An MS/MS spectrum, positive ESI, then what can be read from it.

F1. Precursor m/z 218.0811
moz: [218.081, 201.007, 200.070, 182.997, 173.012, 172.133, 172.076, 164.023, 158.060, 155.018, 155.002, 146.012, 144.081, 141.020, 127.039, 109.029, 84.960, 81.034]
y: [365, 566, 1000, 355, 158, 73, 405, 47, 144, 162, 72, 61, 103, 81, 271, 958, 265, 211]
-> Ion C12H12NO3+, likely [M+H]+ of C12H11NO3; structure open. Eluted at 0.4 min.
Assigned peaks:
- 81.034 = C5H5O+
- 109.029 = C6H5O2+
- 127.039 = C6H7O3+ (loss of C6H5N)
- 144.081 = C10H10N+ (loss of C2H2O3)
- 158.060 = C10H8NO+ (loss of C2H4O2)
- 172.076 = C11H10NO+ (loss of CH2O2)
- 200.070 = C12H10NO2+ (loss of H2O)
- 218.081 = C12H12NO3+ precursor

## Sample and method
Organisms in the study include: Botrytis cinerea, Bacillus subtilis
MS platform: Q Exactive HF
Sample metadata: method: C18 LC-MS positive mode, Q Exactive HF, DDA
Dataset: Botrytis-Bacillus - Interaction
